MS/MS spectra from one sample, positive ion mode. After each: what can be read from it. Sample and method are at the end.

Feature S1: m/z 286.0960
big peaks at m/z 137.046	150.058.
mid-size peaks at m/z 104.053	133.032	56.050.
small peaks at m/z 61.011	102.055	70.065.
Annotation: Formula candidates: C10H16N5O3S+ 0.73. Top candidate: [M+H]+ of C10H15N5O3S. If C10H16N5O3S+: fragment formulas: 150.058 C5H12NO2S+, 137.046 C5H5N4O+, 133.032 C5H9O2S+, 104.053 C4H10NS+, 102.055 C4H8NO2+, 70.065 C4H8N+, 61.011 C2H5S+, 56.050 C3H6N+. Observed at 0.3 min.

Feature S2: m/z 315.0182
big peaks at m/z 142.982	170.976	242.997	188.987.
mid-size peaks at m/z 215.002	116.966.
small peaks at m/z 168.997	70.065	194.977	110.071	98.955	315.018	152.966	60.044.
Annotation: Likely inorganic or metal-containing ion. Observed at 0.3 min.

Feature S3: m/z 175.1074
big peaks at m/z 70.065 [C4H8N+]	72.081 [C4H10N+]	60.056.
mid-size peaks at m/z 116.070 [C5H10NO2+ (C2H5NO lost)]	104.070 [C4H10NO2+ (C3H5NO lost)]	130.097	158.092.
small peaks at m/z 55.054 [C4H7+]	112.087	56.965	130.065	158.060.
Annotation: C7H15N2O3+; most likely C7H14N2O3 as [M+H]+. No structure assigned. Class: Carboxylic acids and derivatives. Observed at 0.4 min.

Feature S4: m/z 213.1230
big peaks at m/z 70.065 [C4H8N+].
mid-size peaks at m/z 213.123 [C10H17N2O3+ precursor]	116.070 [C5H10NO2+ (C5H7NO lost)].
small peaks at m/z 125.071 [C6H9N2O+ (C4H8O2 lost)]	88.076 [C4H10NO+]	72.081 [C4H10N+]	158.976	130.982	195.076	156.974	86.096 [C5H12N+]	55.054 [C4H7+]	69.070 [C5H9+]	81.070	84.081	84.044	93.070	116.966.
Annotation: C10H17N2O3+; most likely C10H16N2O3 as [M+H]+. No structure assigned. Class: Carboxylic acids and derivatives. A better scan would help confirm this. Observed at 0.5 min.
Possible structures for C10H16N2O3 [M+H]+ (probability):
Pro-Pro, O=C(O)C1CCCN1C(=O)C1CCCN1, p=0.08
1-(2-aminopent-4-enoyl)pyrrolidine-2-carboxylic acid, C=CCC(N)C(=O)N1CCCC1C(=O)O, p=0.03
not listed, p=0.89

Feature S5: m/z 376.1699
big peaks at m/z 86.096 [C5H12N+].
mid-size peaks at m/z 84.044 [C4H6NO+]	70.065 [C4H8N+]	243.134 [C11H19N2O4+]	229.118 [C10H17N2O4+]	215.139 [C10H19N2O3+]	263.087 [C9H15N2O7+]	120.081 [C8H10N+]	148.060 [C5H10NO4+].
small peaks at m/z 72.081 [C4H10N+]	134.045 [C4H8NO4+]	69.070 [C5H9+]	84.081 [C5H10N+]	102.055 [C4H8NO2+]	88.039 [C3H6NO2+]	110.071 [C5H8N3+]	130.050 [C5H8NO3+]	201.123 [C9H17N2O3+].
Annotation: [M+H]+ of C15H25N3O8; a weak lead is Ile-Glu-Asp, CCC(C)C(N)C(=O)NC(CCC(=O)O)C(=O)NC(CC(=O)O)C(=O)O or something close to it. Class: Polypeptides. Observed at 0.6 min.
Possible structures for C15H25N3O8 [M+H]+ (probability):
Ile-Glu-Asp, CCC(C)C(N)C(=O)NC(CCC(=O)O)C(=O)NC(CC(=O)O)C(=O)O, p=0.33
Leu-Glu-Asp, CC(C)CC(N)C(=O)NC(CCC(=O)O)C(=O)NC(CC(=O)O)C(=O)O, p=0.05
not listed, p=0.62

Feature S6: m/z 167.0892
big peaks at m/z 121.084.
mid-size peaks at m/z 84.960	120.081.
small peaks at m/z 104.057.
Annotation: Ion formula C9H12NO2+; adduct and structure open. The selected precursor is its M+1 isotope peak. Observed at 0.6 min.

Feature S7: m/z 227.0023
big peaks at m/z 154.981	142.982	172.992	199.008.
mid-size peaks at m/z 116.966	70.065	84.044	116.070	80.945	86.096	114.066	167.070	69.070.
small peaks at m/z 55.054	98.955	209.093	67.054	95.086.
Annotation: Precursor loses CO to 199.008, C6H10O4 to 80.945. Observed at 0.7 min.

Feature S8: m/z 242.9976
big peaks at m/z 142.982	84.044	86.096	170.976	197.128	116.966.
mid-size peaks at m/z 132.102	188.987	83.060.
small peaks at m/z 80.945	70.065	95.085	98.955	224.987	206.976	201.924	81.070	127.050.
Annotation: Unassigned. Observed at 0.7 min.

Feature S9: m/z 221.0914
big peaks at m/z 175.086 [C10H11N2O+ (CH2O2 lost)]	158.060 [C10H8NO+ (CH5NO2 lost)]	221.092 [C11H13N2O3+ precursor].
mid-size peaks at m/z 130.065 [C9H8N+ (C2H5NO3 lost)]	132.044 [C8H6NO+ (C3H7NO2 lost)]	157.076 [C10H9N2+ (CH2O2 + H2O lost)].
small peaks at m/z 104.053	104.107	56.050 [C3H6N+]	204.065	94.065	194.943.
Annotation: [M+H]+ of C11H12N2O3; best candidate, uncertain: Oxindolylalanine, NC(CC1C(=O)Nc2ccccc21)C(=O)O. Observed at 0.7 min.
Possible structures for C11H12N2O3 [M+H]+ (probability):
Oxindolylalanine, NC(CC1C(=O)Nc2ccccc21)C(=O)O, p=0.63
O=C(O)C1CC2c3ccccc3NOC2N1, p=0.04
2-(3-amino-2-oxo-3,4-dihydro-1H-quinolin-4-yl)acetic acid, NC1C(=O)Nc2ccccc2C1CC(=O)O, p=0.04
O=C(O)C1CC2(O)c3ccccc3NC2N1, p=0.03
not listed, p=0.26

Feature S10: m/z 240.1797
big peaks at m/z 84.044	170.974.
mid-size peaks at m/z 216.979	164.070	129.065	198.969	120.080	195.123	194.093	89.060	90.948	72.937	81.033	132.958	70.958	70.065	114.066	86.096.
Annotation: Best ion formula, uncertain: C10H26NO5+. The call may need more than this one scan. Some main peaks are unassigned, so the spectrum may be mixed. Observed at 1.0 min.

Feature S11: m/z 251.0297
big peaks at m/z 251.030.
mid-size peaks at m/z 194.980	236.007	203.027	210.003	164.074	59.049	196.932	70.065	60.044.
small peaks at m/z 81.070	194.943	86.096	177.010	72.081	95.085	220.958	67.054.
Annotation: Precursor loses CH4S to 203.027. Formula candidates: C11H11N2OS2+ 0.68. Top candidate: [M+H]+ of C11H10N2OS2. If C11H11N2OS2+: fragments: 210.003 C9H8NOS2+, 203.027 C10H7N2OS+, 67.054 C5H7+, 60.044 C2H6NO+, 59.049 C3H7O+. Observed at 1.0 min.

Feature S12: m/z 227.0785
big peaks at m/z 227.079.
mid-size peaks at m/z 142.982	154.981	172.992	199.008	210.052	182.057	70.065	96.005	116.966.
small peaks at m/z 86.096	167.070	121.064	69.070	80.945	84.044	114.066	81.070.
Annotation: Best ion formula, uncertain: C8H16KN2O3+. Another ion of the same compound would help confirm this. Observed at 1.1 min.

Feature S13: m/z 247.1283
big peaks at m/z 116.070 [C5H10NO2+]	72.081 [C4H10N+]	104.053	187.107 [C8H15N2O3+ (C2H4O2 lost)]	56.050 [C3H6N+]	70.065 [C4H8N+]	132.102 [C6H14NO2+].
mid-size peaks at m/z 88.039 [C3H6NO2+]	149.012	69.034 [C4H5O+]	131.001	86.096 [C5H12N+]	228.971	61.011	152.070 [C8H10NO2+ (C2H9NO3 lost)]	103.039 [C4H7O3+]	120.081 [C8H10N+]	85.028 [C4H5O2+].
Annotation: Best ion formula, uncertain: C10H19N2O5+. Observed at 1.1 min.
Possible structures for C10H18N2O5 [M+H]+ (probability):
COC(=O)C(NC(=O)C(N)CC(=O)O)C(C)C, p=0.16
gamma-glutamylvaline, CC(C)C(NC(=O)CCC(N)C(=O)O)C(=O)O, p=0.04
Asp-Ile, CCC(C)C(NC(=O)C(N)CC(=O)O)C(=O)O, p=0.03
not listed, p=0.77

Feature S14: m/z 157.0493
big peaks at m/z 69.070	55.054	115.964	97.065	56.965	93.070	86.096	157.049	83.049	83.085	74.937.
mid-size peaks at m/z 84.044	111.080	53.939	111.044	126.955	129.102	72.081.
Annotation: Precursor loses CH2O2 to 111.044, C2H2O3 to 83.049. Low-mass fragments fit 111.044 C6H7O2+, 97.065 C6H9O+, 84.044 C4H6NO+, 83.049 C5H7O+, 69.070 C5H9+, 55.054 C4H7+. Observed at 1.4 min.

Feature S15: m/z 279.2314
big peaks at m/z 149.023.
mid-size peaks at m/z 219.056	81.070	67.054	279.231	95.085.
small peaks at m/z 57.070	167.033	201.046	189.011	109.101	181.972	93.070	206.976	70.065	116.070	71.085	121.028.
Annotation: Ion formula C18H31O2+; adduct and structure open. Observed at 1.4 min.

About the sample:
Sample origin: Mus musculus
Acquired on: Q Exactive
Time: 89 days
Health: uninfected
Material: stomach tissue
Method: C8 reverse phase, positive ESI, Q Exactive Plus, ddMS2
Stomach position: right
Title: Mice GIMap Stomach Positive
Accession: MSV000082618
